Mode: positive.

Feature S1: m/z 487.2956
[319.109 18][C17H20O4P+ loss of C12H24]  [375.171 100][C21H28O4P+ loss of C8H16]  [431.234 15][C25H36O4P+ loss of C4H8]
ID: Tentatively CC(C)(C)c1cc2c(c(C(C)(C)C)c1)OP(=O)(O)Oc1c(cc(C(C)(C)C)cc1C(C)(C)C)C2 (C29H43O4P, [M+H]+). Estimated probability 0.54. It comes off at 6.0 min.
Structure candidates for C29H43O4P [M+H]+, most likely first: CC(C)(C)c1cc2c(c(C(C)(C)C)c1)OP(=O)(O)Oc1c(cc(C(C)(C)C)cc1C(C)(C)C)C2, p=0.54; CC(C)(C)c1ccc2c(C(C)(C)C)c1Cc1c(C(C)(C)C)ccc(c1C(C)(C)C)OP(=O)(O)O2, p=0.04; COP1(=O)Oc2c(cc(C(C)(C)C)cc2C(C)(C)C)-c2cc(C(C)(C)C)cc(C(C)(C)C)c2O1, p=0.04; CC(C)(C)c1cc2c(c(C(C)(C)C)c1)Cc1c(cc(C(C)(C)C)cc1C(C)(C)C)OP(=O)(O)O2, p=0.04; none of these, p=0.34

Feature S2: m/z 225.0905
[105.033 6][C7H5O+ loss of C8H8O]  [165.070 24][C13H9+ loss of C2H4O2]  [197.096 100][C14H13O+ loss of CO]  [225.091 61][precursor]
ID: Tentatively methyl 2-hydroxy-2,2-diphenylacetate, COC(=O)C(O)(c1ccccc1)c1ccccc1 (C15H14O3, [M+H-H2O]+). Estimated probability 0.69. It comes off at 4.4 min.
Structure candidates for C15H14O3 [M+H-H2O]+, most likely first: methyl 2-hydroxy-2,2-diphenylacetate, COC(=O)C(O)(c1ccccc1)c1ccccc1, p=0.69; none of these, p=0.31

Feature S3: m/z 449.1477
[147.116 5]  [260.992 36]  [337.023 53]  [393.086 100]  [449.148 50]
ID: Mass differences fit C4H8 to 393.086. Candidate ion formulas, none certain: C19H31O8P2+ (92% of fragment height); C24H27NaO5P+ (92% of fragment height). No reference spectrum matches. It comes off at 5.0 min.

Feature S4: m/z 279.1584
[149.023 100][C8H5O3+ loss of C8H18O]  [165.073 5]
ID: Likely formula C16H22O4 ([M+H]+, ion C16H23O4+). Estimated probability 0.77. It comes off at 4.7 min.
Structure candidates for C16H22O4 [M+H]+, most likely first: Diisobutyl phthalate, CC(C)COC(=O)c1ccccc1C(=O)OCC(C)C, p=0.27; Dibutyl phthalate, CCCCOC(=O)c1ccccc1C(=O)OCCCC, p=0.09; Octyl hydrogen phthalate, CCCCCCCCOC(=O)c1ccccc1C(=O)O, p=0.07; none of these, p=0.57

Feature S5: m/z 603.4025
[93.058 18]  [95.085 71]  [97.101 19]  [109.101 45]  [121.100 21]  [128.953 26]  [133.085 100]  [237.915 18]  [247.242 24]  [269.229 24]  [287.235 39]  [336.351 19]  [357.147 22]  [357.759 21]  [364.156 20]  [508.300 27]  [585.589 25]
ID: Best ion formula, uncertain: C39H55O5+. It comes off at 5.1 min.

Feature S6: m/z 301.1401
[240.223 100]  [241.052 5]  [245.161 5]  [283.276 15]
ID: The ion is C16H22NaO4+. Another ion of the same compound would help confirm this. It comes off at 5.0 min.

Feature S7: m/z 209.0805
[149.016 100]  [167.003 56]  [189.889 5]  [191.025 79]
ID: Best ion formula, uncertain: C11H13O4+. Some main peaks are unassigned, so the spectrum may be mixed. It comes off at 4.7 min.

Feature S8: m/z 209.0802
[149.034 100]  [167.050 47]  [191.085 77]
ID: Reads as siloxane background ion. A better scan would help confirm this. Estimated probability 0.93. It comes off at 5.1 min.

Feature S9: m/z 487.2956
[319.109 19][C17H20O4P+ loss of C12H24]  [375.171 100][C21H28O4P+ loss of C8H16]  [431.234 15][C25H36O4P+ loss of C4H8]
ID: Tentatively CC(C)(C)c1cc2c(c(C(C)(C)C)c1)OP(=O)(O)Oc1c(cc(C(C)(C)C)cc1C(C)(C)C)C2 (C29H43O4P, [M+H]+). Likely class: Organic phosphoric acids and derivatives. Estimated probability 0.54. It comes off at 5.6 min.
Structure candidates for C29H43O4P [M+H]+, most likely first: CC(C)(C)c1cc2c(c(C(C)(C)C)c1)OP(=O)(O)Oc1c(cc(C(C)(C)C)cc1C(C)(C)C)C2, p=0.54; CC(C)(C)c1ccc2c(C(C)(C)C)c1Cc1c(C(C)(C)C)ccc(c1C(C)(C)C)OP(=O)(O)O2, p=0.04; COP1(=O)Oc2c(cc(C(C)(C)C)cc2C(C)(C)C)-c2cc(C(C)(C)C)cc(C(C)(C)C)c2O1, p=0.04; CC(C)(C)c1cc2c(c(C(C)(C)C)c1)Cc1c(cc(C(C)(C)C)cc1C(C)(C)C)OP(=O)(O)O2, p=0.04; none of these, p=0.34

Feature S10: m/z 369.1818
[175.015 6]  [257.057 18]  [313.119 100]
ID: Mass differences fit C4H8 to 313.119. Candidate ion formulas, none certain: C19H30O5P+ (84% of fragment height). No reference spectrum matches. It comes off at 4.8 min.

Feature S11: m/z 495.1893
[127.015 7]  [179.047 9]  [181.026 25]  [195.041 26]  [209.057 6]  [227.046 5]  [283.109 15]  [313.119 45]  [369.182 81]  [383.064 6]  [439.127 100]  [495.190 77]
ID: Mass differences fit C4H8 to 439.127. Candidate ion formulas, none certain: C21H37O9P2+ (100% of fragment height). The first would be C21H36O9P2 as [M+H]+. Assuming C21H37O9P2+: assigned ions: 439.127 C17H29O9P2+, 383.064 C13H21O9P2+, 369.182 C19H30O5P+, 313.119 C15H22O5P+, 283.109 C14H20O4P+, 227.046 C10H12O4P+, 209.057 C7H14O5P+, 195.041 C6H12O5P+, 181.026 C5H10O5P+, 179.047 C6H12O4P+, 127.015 C2H8O4P+. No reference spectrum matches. It comes off at 4.2 min.

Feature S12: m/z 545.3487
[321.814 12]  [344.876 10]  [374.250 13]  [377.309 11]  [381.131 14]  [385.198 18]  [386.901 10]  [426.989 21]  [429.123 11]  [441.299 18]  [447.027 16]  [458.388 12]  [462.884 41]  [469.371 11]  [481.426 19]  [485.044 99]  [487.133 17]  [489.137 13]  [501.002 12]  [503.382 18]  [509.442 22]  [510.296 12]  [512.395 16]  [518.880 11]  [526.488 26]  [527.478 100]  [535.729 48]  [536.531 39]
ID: Best ion formula, uncertain: C31H50N2O4P+. Another ion of the same compound would help confirm this. Some main peaks are unassigned, so the spectrum may be mixed. It comes off at 5.2 min.

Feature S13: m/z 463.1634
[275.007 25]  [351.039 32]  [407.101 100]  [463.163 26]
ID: Mass differences fit C4H8 to 407.101. Candidate ion formulas, none certain: C20H33O8P2+ (100% of fragment height). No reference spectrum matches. It comes off at 4.4 min.

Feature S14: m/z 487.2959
[319.109 19][C17H20O4P+ loss of C12H24]  [375.171 100][C21H28O4P+ loss of C8H16]  [431.233 14][C25H36O4P+ loss of C4H8]
ID: Tentatively CC(C)(C)c1cc2c(c(C(C)(C)C)c1)OP(=O)(O)Oc1c(cc(C(C)(C)C)cc1C(C)(C)C)C2 (C29H43O4P, [M+H]+). Estimated probability 0.54. It comes off at 5.2 min.
Structure candidates for C29H43O4P [M+H]+, most likely first: CC(C)(C)c1cc2c(c(C(C)(C)C)c1)OP(=O)(O)Oc1c(cc(C(C)(C)C)cc1C(C)(C)C)C2, p=0.54; CC(C)(C)c1ccc2c(C(C)(C)C)c1Cc1c(C(C)(C)C)ccc(c1C(C)(C)C)OP(=O)(O)O2, p=0.04; COP1(=O)Oc2c(cc(C(C)(C)C)cc2C(C)(C)C)-c2cc(C(C)(C)C)cc(C(C)(C)C)c2O1, p=0.04; CC(C)(C)c1cc2c(c(C(C)(C)C)c1)Cc1c(cc(C(C)(C)C)cc1C(C)(C)C)OP(=O)(O)O2, p=0.04; none of these, p=0.34

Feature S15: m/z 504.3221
[95.085 9][C7H11+]  [109.101 6][C8H13+]  [174.128 7][C12H16N+]  [221.151 5]  [235.166 6]  [263.197 5]  [264.268 5][C18H34N+]  [277.219 5]  [319.107 5]  [363.253 4]  [369.278 6]  [374.163 5]  [375.172 100][C21H28O4P+ loss of C8H19N]  [391.288 6]  [405.298 4]  [408.312 5]  [431.233 59][C25H36O4P+ loss of C4H11N]  [433.327 5]  [443.390 7]  [457.405 5]  [467.387 24]  [468.392 19]  [485.397 20]  [486.401 15]  [487.295 14][C29H44O4P+ loss of NH3]  [504.325 7][precursor]
ID: Best ion formula, uncertain: C29H47NO4P+. A better scan would help confirm this. Estimated probability 0.77. It comes off at 6.2 min.
Structure candidates for C29H43O4P [M+NH4]+, most likely first: CC(C)(C)c1cc2c(c(C(C)(C)C)c1)OP(=O)(O)Oc1c(cc(C(C)(C)C)cc1C(C)(C)C)C2, p=0.32; none of these, p=0.68

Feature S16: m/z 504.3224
[319.109 6][C17H20O4P+ loss of C12H27N]  [375.171 100][C21H28O4P+ loss of C8H19N]  [431.234 63][C25H36O4P+ loss of C4H11N]  [487.296 19][C29H44O4P+ loss of NH3]
ID: Best ion formula, uncertain: C29H47NO4P+. Estimated probability 0.59. It comes off at 5.4 min.
Structure candidates for C29H43O4P [M+NH4]+, most likely first: CC(C)(C)c1cc2c(c(C(C)(C)C)c1)OP(=O)(O)Oc1c(cc(C(C)(C)C)cc1C(C)(C)C)C2, p=0.47; none of these, p=0.53

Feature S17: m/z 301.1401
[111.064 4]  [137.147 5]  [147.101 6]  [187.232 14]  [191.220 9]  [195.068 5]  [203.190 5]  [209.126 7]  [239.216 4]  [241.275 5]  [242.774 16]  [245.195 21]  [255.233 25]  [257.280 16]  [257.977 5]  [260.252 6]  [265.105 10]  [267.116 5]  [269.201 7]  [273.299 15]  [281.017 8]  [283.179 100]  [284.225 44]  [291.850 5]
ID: The ion is C16H22NaO4+. Another ion of the same compound would help confirm this. It comes off at 4.2 min.

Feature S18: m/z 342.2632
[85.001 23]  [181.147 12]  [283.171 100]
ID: Best ion formula, uncertain: C19H36NO4+. A better scan would help confirm this. Some main peaks are unassigned, so the spectrum may be mixed. It comes off at 3.9 min.

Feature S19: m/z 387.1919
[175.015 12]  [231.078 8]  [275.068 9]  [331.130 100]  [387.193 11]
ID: Mass differences fit C4H8 to 331.130. Candidate ion formulas, none certain: C19H32O6P+ (100% of fragment height); C24H28NaO3+ (100% of fragment height). Assuming C19H32O6P+: main product ions: 331.130 C15H24O6P+, 275.068 C11H16O6P+, 231.078 C10H16O4P+, 175.015 C6H8O4P+. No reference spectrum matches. It comes off at 4.4 min.

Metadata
Sample origin: Homo sapiens
Instrument: LTQ Velos ETD
Study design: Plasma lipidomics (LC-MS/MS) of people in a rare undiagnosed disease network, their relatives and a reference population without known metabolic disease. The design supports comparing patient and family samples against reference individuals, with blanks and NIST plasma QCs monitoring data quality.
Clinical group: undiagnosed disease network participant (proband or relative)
Material: blood plasma
Method: LC-MS/MS lipidomics positive mode
Project: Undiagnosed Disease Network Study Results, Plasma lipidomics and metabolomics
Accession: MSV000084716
